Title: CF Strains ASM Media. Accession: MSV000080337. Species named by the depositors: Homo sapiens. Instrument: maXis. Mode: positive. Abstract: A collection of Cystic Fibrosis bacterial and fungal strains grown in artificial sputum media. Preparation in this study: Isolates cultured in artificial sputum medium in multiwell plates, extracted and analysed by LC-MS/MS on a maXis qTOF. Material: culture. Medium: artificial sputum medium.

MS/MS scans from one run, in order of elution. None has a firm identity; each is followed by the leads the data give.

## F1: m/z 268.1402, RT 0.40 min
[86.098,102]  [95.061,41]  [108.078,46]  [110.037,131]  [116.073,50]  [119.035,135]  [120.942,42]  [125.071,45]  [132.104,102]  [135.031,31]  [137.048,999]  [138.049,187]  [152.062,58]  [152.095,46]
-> Likely formula C11H17N5O3 ([M+H]+, ion C11H18N5O3+). Likely class: Carboxylic acids and derivatives. This scan alone may not settle the call.
Fragment ions: 125.071 C6H9N2O+ (loss of C5H9N3O2) | 119.035 C5H3N4+ (loss of C6H15NO3) | 95.061 C5H7N2+ (loss of C6H11N3O3)

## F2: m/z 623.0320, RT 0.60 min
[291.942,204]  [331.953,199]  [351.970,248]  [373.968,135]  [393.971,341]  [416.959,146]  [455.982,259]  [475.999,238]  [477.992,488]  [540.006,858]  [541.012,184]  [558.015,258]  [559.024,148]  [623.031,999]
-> No confident formula. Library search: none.

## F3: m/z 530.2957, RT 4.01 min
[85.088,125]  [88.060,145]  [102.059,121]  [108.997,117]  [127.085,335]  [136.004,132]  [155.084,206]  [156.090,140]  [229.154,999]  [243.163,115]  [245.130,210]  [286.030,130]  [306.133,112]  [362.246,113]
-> Best ion formula, uncertain: C27H40N5O6+. This scan alone may not settle the call.
Ranked candidates for C27H39N5O6 [M+H]+: CCC(C)C(NC(=O)C1CCCN1C(=O)C(Cc1ccccc1)NC(=O)C1CCCN1C(=O)CN)C(=O)O (13%) | CC(C)CC(NC(=O)C1CCCN1C(=O)C(Cc1ccccc1)NC(=O)C1CCCN1C(=O)CN)C(=O)O (8%) | CC=C(NC(=O)C(C)N)C(=O)NC(Cc1ccccc1)C(=O)N1CCCC1C(=O)NC(CC(C)C)C(=O)O (in silico) (3%) | other (76%)
Fragment ions: 306.133 C16H20NO5+ | 245.130 C14H17N2O2+ | 229.154 C11H21N2O3+

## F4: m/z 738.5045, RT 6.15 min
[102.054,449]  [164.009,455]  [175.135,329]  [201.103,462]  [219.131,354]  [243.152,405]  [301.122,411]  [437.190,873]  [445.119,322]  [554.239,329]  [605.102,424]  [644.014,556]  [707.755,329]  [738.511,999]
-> Best ion formula, uncertain: C41H73NO8P+. This scan alone may not settle the call.

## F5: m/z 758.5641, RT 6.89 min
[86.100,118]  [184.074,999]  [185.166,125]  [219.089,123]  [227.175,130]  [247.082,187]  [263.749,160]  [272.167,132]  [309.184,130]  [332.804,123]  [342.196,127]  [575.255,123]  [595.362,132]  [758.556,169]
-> The ion is C42H81NO8P+. This scan alone may not settle the call.

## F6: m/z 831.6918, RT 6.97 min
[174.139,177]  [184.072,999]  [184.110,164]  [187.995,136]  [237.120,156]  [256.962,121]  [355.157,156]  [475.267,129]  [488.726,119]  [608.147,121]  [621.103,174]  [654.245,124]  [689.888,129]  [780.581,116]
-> Best ion formula, uncertain: C47H96N2O7P+. This scan alone may not settle the call.

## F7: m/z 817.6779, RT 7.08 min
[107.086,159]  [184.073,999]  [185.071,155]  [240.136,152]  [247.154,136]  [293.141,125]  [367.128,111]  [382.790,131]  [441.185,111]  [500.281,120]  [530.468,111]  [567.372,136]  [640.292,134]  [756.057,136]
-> Probably PC O-38:2, C46H90NO7P, as [M+NH4]+.
Fragment ions: 530.468 C31H65NO3P+ | 240.136 C9H23NO4P+ | 184.073 C5H15NO4P+ | 107.086 C8H11+

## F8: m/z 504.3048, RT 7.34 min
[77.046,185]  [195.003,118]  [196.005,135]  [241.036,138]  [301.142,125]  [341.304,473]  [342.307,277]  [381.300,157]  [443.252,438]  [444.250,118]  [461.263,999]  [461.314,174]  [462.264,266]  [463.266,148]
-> Probably LPE 18:0, C23H48NO7P, as [M+Na]+.
Fragment ions: 461.263 C21H43NaO7P+ (loss of C2H5N) | 444.250 C20H40NNaO6P+ (loss of C3H8O) | 443.252 C21H41NaO6P+ (loss of C2H7NO) | 381.300 C21H42NaO4+ (loss of C2H6NO3P) | 341.304 C21H41O3+ (loss of C2H7NNaO4P) | 301.142 C11H26O7P+ | 195.003 C3H9NaO6P+

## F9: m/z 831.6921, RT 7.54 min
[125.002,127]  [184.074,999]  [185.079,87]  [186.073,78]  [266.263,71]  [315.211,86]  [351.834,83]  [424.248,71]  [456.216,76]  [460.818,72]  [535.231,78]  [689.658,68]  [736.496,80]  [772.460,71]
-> Best ion formula, uncertain: C47H96N2O7P+.
Fragment ions: 184.074 C5H15NO4P+

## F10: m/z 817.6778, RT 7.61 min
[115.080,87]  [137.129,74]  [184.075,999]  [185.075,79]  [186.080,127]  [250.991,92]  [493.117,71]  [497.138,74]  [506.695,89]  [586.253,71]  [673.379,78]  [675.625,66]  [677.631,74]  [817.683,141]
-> Best ion formula, uncertain: C46H94N2O7P+.

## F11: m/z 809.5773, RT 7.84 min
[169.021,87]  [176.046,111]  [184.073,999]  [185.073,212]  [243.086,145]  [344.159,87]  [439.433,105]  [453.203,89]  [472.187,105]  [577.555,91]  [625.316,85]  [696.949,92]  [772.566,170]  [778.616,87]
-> Best ion formula, uncertain: C45H82N2O8P+.
Fragment ions: 453.203 C23H34O7P+ | 439.433 C32H55+ | 184.073 C5H15NO4P+ | 176.046 C6H11NO3P+

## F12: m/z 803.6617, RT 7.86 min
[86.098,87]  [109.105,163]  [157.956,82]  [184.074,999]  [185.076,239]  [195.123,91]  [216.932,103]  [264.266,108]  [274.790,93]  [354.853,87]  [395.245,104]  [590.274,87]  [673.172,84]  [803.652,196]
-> Best ion formula, uncertain: C45H92N2O7P+.
Fragment ions: 184.074 C5H15NO4P+

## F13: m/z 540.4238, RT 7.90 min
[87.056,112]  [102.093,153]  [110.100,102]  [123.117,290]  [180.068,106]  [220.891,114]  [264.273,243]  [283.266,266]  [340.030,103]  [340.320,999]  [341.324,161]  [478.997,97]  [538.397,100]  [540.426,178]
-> Best ion formula, uncertain: C31H58NO6+.
Fragment ions: 540.426 precursor | 340.320 C21H42NO2+ | 283.266 C18H35O2+ | 123.117 C9H15+

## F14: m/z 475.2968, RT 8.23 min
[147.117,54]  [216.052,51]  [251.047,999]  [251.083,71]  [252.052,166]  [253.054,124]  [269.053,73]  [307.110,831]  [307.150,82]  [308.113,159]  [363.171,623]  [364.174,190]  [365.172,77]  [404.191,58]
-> Likely formula C28H43O4P ([M+H]+, ion C28H44O4P+). Likely class: Organic phosphoric acids and derivatives.
Ranked candidates for C28H43O4P [M+H]+: bis(2,4-ditert-butylphenyl) hydrogen phosphate, CC(C)(C)c1ccc(OP(=O)(O)Oc2ccc(C(C)(C)C)cc2C(C)(C)C)c(C(C)(C)C)c1 (30%) | bis(2,6-ditert-butylphenyl) hydrogen phosphate, CC(C)(C)c1cccc(C(C)(C)C)c1OP(=O)(O)Oc1c(C(C)(C)C)cccc1C(C)(C)C (7%) | CC(C)(C)CC(C)(C)c1ccc(OP(=O)(O)Oc2ccc(C(C)(C)CC(C)(C)C)cc2)cc1 (4%) | bis(3,5-ditert-butylphenyl) hydrogen phosphate, CC(C)(C)c1cc(OP(=O)(O)Oc2cc(C(C)(C)C)cc(C(C)(C)C)c2)cc(C(C)(C)C)c1 (3%) | other (56%)
Fragment ions: 363.171 C20H28O4P+ (loss of C8H16) | 307.110 C16H20O4P+ (loss of C12H24) | 147.117 C11H15+

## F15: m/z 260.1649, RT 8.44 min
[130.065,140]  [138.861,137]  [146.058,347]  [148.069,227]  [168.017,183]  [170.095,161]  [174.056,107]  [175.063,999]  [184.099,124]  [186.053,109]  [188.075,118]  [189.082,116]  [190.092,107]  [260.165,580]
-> Tentatively 2-heptyl-3-hydroxy-4(1H)-Quinolone, CCCCCCCc1nc2ccccc2c(O)c1O (C16H21NO2, [M+H]+).

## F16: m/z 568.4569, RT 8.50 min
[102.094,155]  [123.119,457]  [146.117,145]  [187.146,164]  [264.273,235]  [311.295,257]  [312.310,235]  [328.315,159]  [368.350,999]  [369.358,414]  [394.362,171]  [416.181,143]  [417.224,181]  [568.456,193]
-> Best ion formula, uncertain: C33H62NO6+.

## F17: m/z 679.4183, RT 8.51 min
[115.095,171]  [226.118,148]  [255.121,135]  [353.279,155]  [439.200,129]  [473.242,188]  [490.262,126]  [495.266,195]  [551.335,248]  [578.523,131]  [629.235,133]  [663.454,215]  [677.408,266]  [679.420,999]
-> Best ion formula, uncertain: C39H60NaO8+. Another ion of the same compound would help confirm this.

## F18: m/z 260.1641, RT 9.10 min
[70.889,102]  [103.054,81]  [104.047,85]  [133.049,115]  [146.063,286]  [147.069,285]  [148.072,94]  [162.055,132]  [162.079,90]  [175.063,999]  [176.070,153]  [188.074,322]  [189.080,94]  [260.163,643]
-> Likely 2-heptyl-3-hydroxy-4(1H)-Quinolone, CCCCCCCc1nc2ccccc2c(O)c1O or a close isomer (C16H21NO2, [M+H]+). Likely class: Quinolines and derivatives.
Ranked candidates for C16H21NO2 [M+H]+: 2-heptyl-3-hydroxy-4(1H)-Quinolone, CCCCCCCc1nc2ccccc2c(O)c1O (43%) | other (57%)
Fragment ions: 260.163 precursor | 176.070 C10H10NO2+ (loss of C6H12) | 162.055 C9H8NO2+ (loss of C7H14) | 103.054 C8H7+ (loss of C8H15NO2)

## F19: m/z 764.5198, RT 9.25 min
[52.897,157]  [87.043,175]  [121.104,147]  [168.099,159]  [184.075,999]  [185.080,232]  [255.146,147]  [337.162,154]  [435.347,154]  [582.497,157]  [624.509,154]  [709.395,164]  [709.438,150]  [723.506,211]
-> Best ion formula, uncertain: C43H75NO8P+.

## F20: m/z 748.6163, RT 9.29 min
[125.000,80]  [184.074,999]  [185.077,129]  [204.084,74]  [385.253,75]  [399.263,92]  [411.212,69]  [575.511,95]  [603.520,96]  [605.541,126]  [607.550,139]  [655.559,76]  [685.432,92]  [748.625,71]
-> Tentatively the lipid PC O-34:0 (C42H86NO7P, [M+H]+). This scan alone may not settle the call.
Fragment ions: 748.625 precursor | 399.263 C22H40O4P+ | 125.000 C2H6O4P+

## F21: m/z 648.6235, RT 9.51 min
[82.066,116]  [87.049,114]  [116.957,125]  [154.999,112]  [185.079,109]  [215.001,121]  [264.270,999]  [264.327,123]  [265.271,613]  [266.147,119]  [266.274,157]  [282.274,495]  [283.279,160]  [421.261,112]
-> The ion is C42H82NO3+. This scan alone may not settle the call. Much of the strong signal is not assigned to this ion.

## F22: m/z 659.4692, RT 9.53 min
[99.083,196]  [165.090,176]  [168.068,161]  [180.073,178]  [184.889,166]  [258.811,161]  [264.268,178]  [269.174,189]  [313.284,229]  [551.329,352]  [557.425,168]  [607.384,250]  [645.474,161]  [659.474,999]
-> Best ion formula, uncertain: C34H68NaO10+. Another ion of the same compound would help confirm this. Much of the strong signal is not assigned to this ion.

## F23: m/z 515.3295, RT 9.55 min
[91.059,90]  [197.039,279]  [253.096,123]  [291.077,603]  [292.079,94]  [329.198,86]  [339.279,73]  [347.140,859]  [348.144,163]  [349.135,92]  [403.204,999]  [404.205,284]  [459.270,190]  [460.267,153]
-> Likely formula C31H47O4P ([M+H]+, ion C31H48O4P+).
Ranked candidates for C31H47O4P [M+H]+: CC(=O)CP(=O)(Oc1ccc(C(C)(C)C)cc1C(C)(C)C)Oc1ccc(C(C)(C)C)cc1C(C)(C)C (in silico) (6%) | CC(C)(C)c1cc2c(c(C(C)(C)C)c1)OP(=O)(O)Oc1c(cc(C(C)(C)C)cc1C(C)(C)C)CCC2 (6%) | other (88%)
Fragment ions: 459.270 C27H40O4P+ (loss of C4H8) | 403.204 C23H32O4P+ (loss of C8H16) | 347.140 C19H24O4P+ (loss of C12H24) | 291.077 C15H16O4P+

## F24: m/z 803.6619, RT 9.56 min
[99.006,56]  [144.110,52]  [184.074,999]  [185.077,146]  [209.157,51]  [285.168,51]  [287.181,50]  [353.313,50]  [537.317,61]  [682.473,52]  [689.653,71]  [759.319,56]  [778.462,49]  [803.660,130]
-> Tentatively the lipid SM 40:1;O3 (C45H91N2O7P, [M+H]+).
Fragment ions: 803.660 precursor | 287.181 C22H23+ | 184.074 C5H15NO4P+

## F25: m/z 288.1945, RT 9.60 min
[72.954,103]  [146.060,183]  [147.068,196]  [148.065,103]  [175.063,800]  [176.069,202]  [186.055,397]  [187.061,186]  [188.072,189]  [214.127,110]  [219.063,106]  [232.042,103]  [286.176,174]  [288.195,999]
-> Best ion formula, uncertain: C18H26NO2+.

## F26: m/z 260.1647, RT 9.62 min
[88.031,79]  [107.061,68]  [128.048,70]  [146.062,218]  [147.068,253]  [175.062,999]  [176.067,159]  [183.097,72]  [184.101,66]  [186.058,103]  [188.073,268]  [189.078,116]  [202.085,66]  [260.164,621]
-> Tentatively 2-heptyl-3-hydroxy-4(1H)-Quinolone, CCCCCCCc1nc2ccccc2c(O)c1O or a related isomer (C16H21NO2, [M+H]+). This scan alone may not settle the call.
Ranked candidates for C16H21NO2 [M+H]+: 2-heptyl-3-hydroxy-4(1H)-Quinolone, CCCCCCCc1nc2ccccc2c(O)c1O (39%) | other (61%)
Fragment ions: 260.164 precursor | 202.085 C12H12NO2+ (loss of C4H10)

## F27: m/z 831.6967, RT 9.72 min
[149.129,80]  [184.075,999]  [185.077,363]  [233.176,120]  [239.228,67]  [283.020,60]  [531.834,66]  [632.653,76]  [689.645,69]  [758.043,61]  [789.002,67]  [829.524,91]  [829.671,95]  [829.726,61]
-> Best ion formula, uncertain: C47H96N2O7P+.
Fragment ions: 149.129 C6H17N2O2+

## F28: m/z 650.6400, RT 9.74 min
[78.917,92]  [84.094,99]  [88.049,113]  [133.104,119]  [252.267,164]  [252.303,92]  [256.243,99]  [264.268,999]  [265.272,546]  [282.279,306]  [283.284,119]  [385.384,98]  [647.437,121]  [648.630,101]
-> Tentatively the lipid Cer 42:1;O2 (C42H83NO3, [M+H]+).
Fragment ions: 282.279 C18H36NO+ | 264.268 C18H34N+ | 252.267 C17H34N+

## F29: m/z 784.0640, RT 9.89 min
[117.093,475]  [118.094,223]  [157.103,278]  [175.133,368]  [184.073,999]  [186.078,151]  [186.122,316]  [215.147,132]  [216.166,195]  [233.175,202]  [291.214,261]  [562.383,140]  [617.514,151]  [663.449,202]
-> No confident formula. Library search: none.
